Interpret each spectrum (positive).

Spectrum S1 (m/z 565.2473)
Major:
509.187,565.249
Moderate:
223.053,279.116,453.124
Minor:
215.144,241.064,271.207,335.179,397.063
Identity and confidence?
Precursor loses C4H8 to 509.187. Main product ions: 509.187 C25H35O7P2+, 453.124 C21H27O7P2+, 397.063 C17H19O7P2+, 271.207 C19H27O+, 223.053 C11H12O3P+. Ion formula probably C29H43O7P2+. RT 279 s.

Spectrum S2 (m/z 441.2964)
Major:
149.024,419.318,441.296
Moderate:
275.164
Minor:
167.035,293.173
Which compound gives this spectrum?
Main product ions: 293.173 C15H26NaO4+, 149.024 C8H5O3+. Ion formula probably C26H42NaO4+. Likely class: Benzene and substituted derivatives. RT 292 s.
Candidates for C26H42O4 [M+Na]+, with the chance of each: dinonyl benzene-1,4-dicarboxylate, CCCCCCCCCOC(=O)c1ccc(C(=O)OCCCCCCCCC)cc1 (0.08); Diisononyl phthalate, CC(C)CCCCCCOC(=O)c1ccccc1C(=O)OCCCCCCC(C)C (0.06); not listed (0.86)

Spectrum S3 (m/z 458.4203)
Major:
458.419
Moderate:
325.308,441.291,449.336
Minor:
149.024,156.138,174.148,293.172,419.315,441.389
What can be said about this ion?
The ion is C27H56NO4+. A better scan would help confirm this. RT 293 s.

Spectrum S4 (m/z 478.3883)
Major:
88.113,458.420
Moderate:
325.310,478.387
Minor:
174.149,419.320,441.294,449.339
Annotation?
Ion formula probably C29H52NO4+. A better scan would help confirm this. Much of the strong signal is not assigned to this ion. RT 293 s.

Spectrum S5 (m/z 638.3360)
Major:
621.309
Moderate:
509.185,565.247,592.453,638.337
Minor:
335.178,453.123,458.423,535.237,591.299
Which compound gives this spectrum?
Precursor loses NH3 to 621.309. Ion formula probably C33H54NO7P2+. RT 293 s.
Candidates for C33H50O7P2 [M+NH4]+, with the chance of each: CC(C)(C)c1ccc(OP2OCC3(CO2)COP(=O)(Oc2ccc(C(C)(C)C)cc2C(C)(C)C)OC3)c(C(C)(C)C)c1 (0.39); not listed (0.61)

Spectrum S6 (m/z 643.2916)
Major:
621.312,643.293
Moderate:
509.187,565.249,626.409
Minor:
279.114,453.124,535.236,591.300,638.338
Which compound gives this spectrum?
Precursor loses C6H6 to 565.249. Likely formula C33H50O7P2 ([M+Na]+, ion C33H50NaO7P2+). RT 293 s.

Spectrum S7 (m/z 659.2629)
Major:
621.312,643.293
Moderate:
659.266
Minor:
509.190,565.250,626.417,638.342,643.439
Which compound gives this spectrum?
Ion formula probably C33H50KO7P2+. Another ion of the same compound would help confirm this. Much of the strong signal is not assigned to this ion. RT 293 s.

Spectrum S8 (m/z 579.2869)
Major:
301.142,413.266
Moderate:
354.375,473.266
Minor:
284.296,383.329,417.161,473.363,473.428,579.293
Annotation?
Ion formula probably C32H44NaO8+. A better scan would help confirm this. RT 299 s.

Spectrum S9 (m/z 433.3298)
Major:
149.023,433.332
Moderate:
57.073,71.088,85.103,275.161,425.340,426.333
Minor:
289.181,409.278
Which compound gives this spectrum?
Likely formula C27H44O4 ([M+H]+, ion C27H45O4+). A better scan would help confirm this. RT 301 s.
Candidates for C27H44O4 [M+H]+, with the chance of each: C=CC(C)(C)OC(=O)C(C)C1CCC2C3C(O)CC4CC(O)CCC4(C)C3CCC12C (0.06); 2-O-decyl 1-O-nonyl benzene-1,2-dicarboxylate, CCCCCCCCCCOC(=O)c1ccccc1C(=O)OCCCCCCCCC (0.04); not listed (0.90)

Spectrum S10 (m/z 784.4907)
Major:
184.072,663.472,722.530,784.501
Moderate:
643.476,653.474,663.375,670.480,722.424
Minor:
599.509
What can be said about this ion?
Precursor loses C2H8NO4P to 643.476. Ion formula probably C45H71NO8P+. RT 307 s.

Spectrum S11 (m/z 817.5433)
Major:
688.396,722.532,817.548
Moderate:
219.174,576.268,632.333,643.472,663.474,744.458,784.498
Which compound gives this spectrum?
Ion formula probably C48H73N4O7+. A better scan would help confirm this. RT 307 s.

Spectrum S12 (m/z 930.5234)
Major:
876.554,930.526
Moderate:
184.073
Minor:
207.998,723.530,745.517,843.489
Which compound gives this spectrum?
Ion formula probably C52H78NNaO10P+. Another ion of the same compound would help confirm this. RT 307 s.

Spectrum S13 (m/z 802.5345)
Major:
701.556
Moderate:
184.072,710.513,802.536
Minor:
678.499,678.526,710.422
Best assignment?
Likely the lipid PC 38:8 (C46H76NO8P, [M+H]+). A better scan would help confirm this. RT 309 s.

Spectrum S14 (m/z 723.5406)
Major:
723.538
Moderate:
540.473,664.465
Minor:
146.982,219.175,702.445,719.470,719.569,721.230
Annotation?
A weak lead: SM 34:2;O2, C39H77N2O6P, [M+Na]+. RT 311 s.

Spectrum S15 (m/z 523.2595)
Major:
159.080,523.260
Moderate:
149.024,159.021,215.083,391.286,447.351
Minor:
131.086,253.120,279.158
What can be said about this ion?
Peaks explained: 215.083 C10H16O3P+, 159.080 C11H11O+, 159.021 C6H8O3P+, 131.086 C10H11+. Ion formula probably C31H40O5P+. RT 316 s.

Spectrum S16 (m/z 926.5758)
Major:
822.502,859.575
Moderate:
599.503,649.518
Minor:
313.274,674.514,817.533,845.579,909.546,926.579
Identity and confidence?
Likely the lipid PI 40:7 (C49H81O13P, [M+NH4]+). A better scan would help confirm this. RT 317 s.

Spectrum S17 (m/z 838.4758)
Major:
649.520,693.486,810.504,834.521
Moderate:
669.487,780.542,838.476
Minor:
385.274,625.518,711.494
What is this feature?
Ion formula probably C48H69KN3O7+. Another ion of the same compound would help confirm this. RT 320 s.

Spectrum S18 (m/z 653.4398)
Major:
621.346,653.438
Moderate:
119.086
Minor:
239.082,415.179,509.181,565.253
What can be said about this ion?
Ion formula probably C40H61O7+. Another ion of the same compound would help confirm this. Much of the strong signal is not assigned to this ion. RT 321 s.

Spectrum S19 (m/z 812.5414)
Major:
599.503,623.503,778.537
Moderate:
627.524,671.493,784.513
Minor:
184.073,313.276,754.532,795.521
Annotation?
Precursor loses C2H4 to 784.513. Ion formula probably C44H79NO10P+. RT 322 s.

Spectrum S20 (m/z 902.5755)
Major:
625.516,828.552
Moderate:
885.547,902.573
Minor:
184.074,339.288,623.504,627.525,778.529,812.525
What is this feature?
The ion is C47H85NO13P+. Likely class: Glycerophospholipids. A better scan would help confirm this. RT 322 s.

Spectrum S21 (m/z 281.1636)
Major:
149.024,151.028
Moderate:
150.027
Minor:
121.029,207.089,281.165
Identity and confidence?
Ion formula probably C16H23O4+. The selected precursor is its M+2 isotope peak. RT 323 s.

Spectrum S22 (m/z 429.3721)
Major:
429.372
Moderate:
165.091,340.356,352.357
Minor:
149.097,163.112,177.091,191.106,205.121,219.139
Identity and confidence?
Fragment formulas: 205.121 C13H17O2+, 191.106 C12H15O2+, 165.091 C10H13O2+, 163.112 C11H15O+. Ion formula probably C29H49O2+. RT 324 s.
Candidates for C29H48O2 [M+H]+, with the chance of each: CC(=CCCC(C)CCCC1(C)CCc2c(C)c(O)c(C)c(C)c2O1)CCCC(C)C (0.30); not listed (0.70)

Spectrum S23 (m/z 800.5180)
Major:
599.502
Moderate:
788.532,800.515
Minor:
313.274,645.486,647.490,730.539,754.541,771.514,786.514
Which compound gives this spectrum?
A weak lead: PC 36:6, C44H76NO8P, [M+Na]+. Another ion of the same compound would help confirm this. RT 325 s.

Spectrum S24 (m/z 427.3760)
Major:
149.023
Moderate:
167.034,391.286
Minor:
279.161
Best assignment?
Ion formula probably C26H51O4+. A better scan would help confirm this. RT 326 s.

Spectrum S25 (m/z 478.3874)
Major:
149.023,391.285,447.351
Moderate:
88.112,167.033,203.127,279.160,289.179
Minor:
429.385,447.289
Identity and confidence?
Ion formula probably C29H52NO4+. A better scan would help confirm this. RT 327 s.

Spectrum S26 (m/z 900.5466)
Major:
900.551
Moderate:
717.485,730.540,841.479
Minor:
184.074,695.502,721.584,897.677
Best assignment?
Precursor loses C3H9N to 841.479. Likely the lipid PC 44:12 (C52H80NO8P, [M+Na]+). A better scan would help confirm this. RT 327 s.

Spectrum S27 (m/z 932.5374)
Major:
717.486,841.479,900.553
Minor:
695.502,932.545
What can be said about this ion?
Precursor loses C3H9NO2 to 841.479. The ion is C52H80NNaO10P+. Another ion of the same compound would help confirm this. RT 327 s.

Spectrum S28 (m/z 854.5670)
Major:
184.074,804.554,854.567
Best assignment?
Ion formula probably C50H81NO8P+. Likely class: Glycerophospholipids. RT 329 s.

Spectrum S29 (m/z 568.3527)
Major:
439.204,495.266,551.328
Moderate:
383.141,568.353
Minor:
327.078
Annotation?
Precursor loses NH3 to 551.328. Likely formula C34H47O4P ([M+NH4]+, ion C34H51NO4P+). RT 334 s.
Candidates for C34H47O4P [M+NH4]+, with the chance of each: bis(2,4-ditert-butylphenyl) phenyl phosphate, CC(C)(C)c1ccc(OP(=O)(Oc2ccccc2)Oc2ccc(C(C)(C)C)cc2C(C)(C)C)c(C(C)(C)C)c1 (0.22); CC(C)(C)c1ccc(OP(=O)(Oc2ccc(C(C)(C)C)cc2)Oc2ccc(C(C)(C)C)cc2C(C)(C)C)cc1 (in silico) (0.12); not listed (0.66)

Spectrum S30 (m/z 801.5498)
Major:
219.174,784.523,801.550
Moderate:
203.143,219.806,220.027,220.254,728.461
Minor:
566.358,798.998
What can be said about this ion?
Precursor loses NH3 to 784.523. Fragment formulas: 784.523 C48H70N3O6+, 219.174 C15H23O+. [M+NH4]+ of C48H69N3O6; best candidate, uncertain: Irganox 3114, CC(C)(C)c1cc(Cn2c(=O)n(Cc3cc(C(C)(C)C)c(O)c(C(C)(C)C)c3)c(=O)n(Cc3cc(C(C)(C)C)c(O)c(C(C)(C)C)c3)c2=O)cc(C(C)(C)C)c1O. Likely class: Benzene and substituted derivatives. RT 337 s.
Candidates for C48H69N3O6 [M+NH4]+, with the chance of each: Irganox 3114, CC(C)(C)c1cc(Cn2c(=O)n(Cc3cc(C(C)(C)C)c(O)c(C(C)(C)C)c3)c(=O)n(Cc3cc(C(C)(C)C)c(O)c(C(C)(C)C)c3)c2=O)cc(C(C)(C)C)c1O (0.65); not listed (0.35)

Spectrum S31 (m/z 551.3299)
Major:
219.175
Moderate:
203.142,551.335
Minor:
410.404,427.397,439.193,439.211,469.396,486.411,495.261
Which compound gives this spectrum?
Likely formula C34H47O4P ([M+H]+, ion C34H48O4P+). Likely class: Organic phosphoric acids and derivatives. A better scan would help confirm this. RT 339 s.
Candidates for C34H47O4P [M+H]+, with the chance of each: bis(2,4-ditert-butylphenyl) phenyl phosphate, CC(C)(C)c1ccc(OP(=O)(Oc2ccccc2)Oc2ccc(C(C)(C)C)cc2C(C)(C)C)c(C(C)(C)C)c1 (0.44); not listed (0.56)

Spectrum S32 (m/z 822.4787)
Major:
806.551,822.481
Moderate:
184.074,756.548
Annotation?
Ion formula probably C48H69KN3O6+. Another ion of the same compound would help confirm this. Much of the strong signal is not assigned to this ion. RT 340 s.

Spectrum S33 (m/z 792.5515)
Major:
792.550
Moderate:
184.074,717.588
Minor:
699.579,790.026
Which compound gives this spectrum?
Likely formula C45H78NO8P ([M+H]+, ion C45H79NO8P+). Likely class: Glycerophospholipids. RT 342 s.

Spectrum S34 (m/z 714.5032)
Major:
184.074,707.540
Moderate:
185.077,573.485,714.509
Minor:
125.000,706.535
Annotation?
Precursor loses C2H8NO4P to 573.485. Ion formula probably C39H73NO8P+. RT 349 s.

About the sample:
Organism or sample type: Mus musculus
Genotype: ABCA1/ABCG1 double knockout, RPE specific (Tyrosinase Cre)
Method: QTOF positive mode
Sex: male
Material: retinal tissue
Time: 1 year old
Data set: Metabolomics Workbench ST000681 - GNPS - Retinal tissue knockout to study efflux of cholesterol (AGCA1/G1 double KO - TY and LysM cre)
